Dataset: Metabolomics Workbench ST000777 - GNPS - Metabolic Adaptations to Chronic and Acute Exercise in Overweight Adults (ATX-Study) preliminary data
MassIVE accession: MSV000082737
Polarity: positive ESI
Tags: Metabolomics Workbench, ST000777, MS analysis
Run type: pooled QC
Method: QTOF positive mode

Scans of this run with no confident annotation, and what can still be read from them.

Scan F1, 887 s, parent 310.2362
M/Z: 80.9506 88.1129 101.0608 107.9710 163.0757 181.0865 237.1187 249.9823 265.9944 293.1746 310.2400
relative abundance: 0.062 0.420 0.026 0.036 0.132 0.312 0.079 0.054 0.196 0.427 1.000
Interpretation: Small ions: 101.0608 C5H9O2+, 88.1129 C5H14N+. No confident formula. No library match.

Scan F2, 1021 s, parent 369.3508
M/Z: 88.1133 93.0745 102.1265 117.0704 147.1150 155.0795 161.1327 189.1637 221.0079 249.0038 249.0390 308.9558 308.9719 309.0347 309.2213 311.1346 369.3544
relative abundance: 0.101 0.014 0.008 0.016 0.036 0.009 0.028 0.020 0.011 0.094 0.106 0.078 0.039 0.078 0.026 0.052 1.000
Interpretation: Small ions: 161.1327 C12H17+, 117.0704 C9H9+. No confident formula. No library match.

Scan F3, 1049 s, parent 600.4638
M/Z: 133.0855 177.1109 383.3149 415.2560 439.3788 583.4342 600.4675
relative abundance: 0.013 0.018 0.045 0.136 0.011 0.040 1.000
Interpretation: Tentatively Polidocanol, CCCCCCCCCCCCOCCOCCOCCOCCOCCOCCOCCOCCOCCO or a related isomer (C30H62O10, [M+NH4]+). Confidence 0.62.
Possible structures for C30H62O10 [M+NH4]+ (probability): Polidocanol, CCCCCCCCCCCCOCCOCCOCCOCCOCCOCCOCCOCCOCCO: 0.62 | CCCCCCCCCCC(C)OCCOCCOCCOCCOCCOCCOCCOCCOCCO (in silico): 0.04 | something else: 0.34
Peaks: 600.4675 = precursor | 439.3788 = C27H51O4+ | 415.2560 = C18H39O10+ | 133.0855 = C6H13O3+

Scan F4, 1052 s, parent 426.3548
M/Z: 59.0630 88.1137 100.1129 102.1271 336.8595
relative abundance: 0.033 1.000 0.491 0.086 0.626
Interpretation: Small ions: 102.1271 C6H16N+, 100.1129 C6H14N+. No confident formula. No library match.

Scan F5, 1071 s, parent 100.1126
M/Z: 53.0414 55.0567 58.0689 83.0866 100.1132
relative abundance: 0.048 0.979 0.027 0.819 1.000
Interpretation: Composition C6H14N+; not identified further.

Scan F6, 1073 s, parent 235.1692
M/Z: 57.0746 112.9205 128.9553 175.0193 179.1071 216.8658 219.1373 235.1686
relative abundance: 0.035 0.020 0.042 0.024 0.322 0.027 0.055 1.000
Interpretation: Ion C15H23O2+, likely [M+H]+ of C15H22O2; structure open. Confidence 0.86.
Possible structures for C15H22O2 [M+H]+ (probability): CCc1ccc(C(=O)OC(CC)C(C)C)cc1: 0.08 | Petasol, C=C(C)C1CC2(C)C(=CC1=O)CCC(O)C2C: 0.06 | something else: 0.86
Peaks: 235.1686 = precursor | 219.1373 = C14H19O2+ loss of CH4 | 179.1071 = C11H15O2+ loss of C4H8

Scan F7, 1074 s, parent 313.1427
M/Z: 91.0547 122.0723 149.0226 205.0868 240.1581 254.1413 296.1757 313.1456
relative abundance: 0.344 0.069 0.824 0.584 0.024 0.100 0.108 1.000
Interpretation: [M+H]+ of C19H20O4; probably Benzyl butyl phthalate, CCCCOC(=O)c1ccccc1C(=O)OCc1ccccc1 or a near isomer. Confidence 0.79.
Possible structures for C19H20O4 [M+H]+ (probability): Benzyl butyl phthalate, CCCCOC(=O)c1ccccc1C(=O)OCc1ccccc1: 0.44 | something else: 0.56
Peaks: 313.1456 = precursor | 205.0868 = C12H13O3+ | 149.0226 = C8H5O3+ | 91.0547 = C7H7+

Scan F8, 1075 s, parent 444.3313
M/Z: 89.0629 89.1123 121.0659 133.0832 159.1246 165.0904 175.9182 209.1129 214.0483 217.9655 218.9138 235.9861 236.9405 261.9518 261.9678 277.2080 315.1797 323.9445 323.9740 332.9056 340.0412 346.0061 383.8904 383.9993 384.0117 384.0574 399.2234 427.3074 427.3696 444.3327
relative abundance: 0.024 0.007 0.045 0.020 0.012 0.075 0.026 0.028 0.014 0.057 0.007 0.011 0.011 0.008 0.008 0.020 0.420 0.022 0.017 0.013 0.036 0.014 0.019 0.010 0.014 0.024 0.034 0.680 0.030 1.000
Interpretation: Tentatively CC(C)(C)CC(C)(C)c1ccc(OCCOCCOCCOCCOCCO)cc1 (C24H42O6, [M+NH4]+). This scan alone may not settle the call. Confidence 0.70.
Possible structures for C24H42O6 [M+NH4]+ (probability): CC(C)(C)CC(C)(C)c1ccc(OCCOCCOCCOCCOCCO)cc1: 0.70 | CCCCCC(C)(C)c1ccc(OCCOCCOCCOCCOCCO)cc1: 0.03 | something else: 0.27
Peaks: 444.3327 = precursor | 427.3074 = C24H43O6+ loss of NH3 | 315.1797 = C16H27O6+ | 165.0904 = C10H13O2+ | 121.0659 = C8H9O+

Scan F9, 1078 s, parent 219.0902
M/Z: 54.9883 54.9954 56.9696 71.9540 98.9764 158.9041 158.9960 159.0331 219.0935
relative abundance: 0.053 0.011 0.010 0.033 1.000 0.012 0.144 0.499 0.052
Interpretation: Reads as metal adduct ion. Confidence 0.71.

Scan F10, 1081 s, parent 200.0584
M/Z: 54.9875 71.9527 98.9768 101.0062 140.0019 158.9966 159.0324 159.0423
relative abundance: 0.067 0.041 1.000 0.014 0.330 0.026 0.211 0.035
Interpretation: Reads as calcium adduct ion (CaC7H14NO3+). Confidence 0.58.

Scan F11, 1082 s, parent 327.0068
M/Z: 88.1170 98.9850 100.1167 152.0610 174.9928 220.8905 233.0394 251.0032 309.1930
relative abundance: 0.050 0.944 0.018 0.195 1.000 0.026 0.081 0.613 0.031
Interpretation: Best ion formula, uncertain: C9H19Cl3O4P+.

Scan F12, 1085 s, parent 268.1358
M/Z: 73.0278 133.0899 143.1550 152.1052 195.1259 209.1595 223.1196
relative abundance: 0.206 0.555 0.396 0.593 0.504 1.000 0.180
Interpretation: Small ions: 73.0278 C3H5O2+. No confident formula. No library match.

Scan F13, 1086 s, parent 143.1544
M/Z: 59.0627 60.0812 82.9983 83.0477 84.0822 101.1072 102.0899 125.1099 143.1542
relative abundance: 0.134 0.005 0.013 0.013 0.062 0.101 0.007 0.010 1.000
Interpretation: Ion C8H19N2+, likely [M+H]+ of C8H18N2; structure open.

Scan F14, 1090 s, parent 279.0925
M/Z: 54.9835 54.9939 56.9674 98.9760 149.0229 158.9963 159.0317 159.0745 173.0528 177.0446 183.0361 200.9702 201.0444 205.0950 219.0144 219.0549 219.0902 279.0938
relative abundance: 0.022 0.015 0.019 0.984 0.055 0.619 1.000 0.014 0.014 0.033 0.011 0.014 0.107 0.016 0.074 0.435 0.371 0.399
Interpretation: Reads as metal adduct ion. Confidence 0.62.

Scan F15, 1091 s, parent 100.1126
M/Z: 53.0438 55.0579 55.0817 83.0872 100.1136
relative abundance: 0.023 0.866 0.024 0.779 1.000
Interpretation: Composition C6H14N+; not identified further.
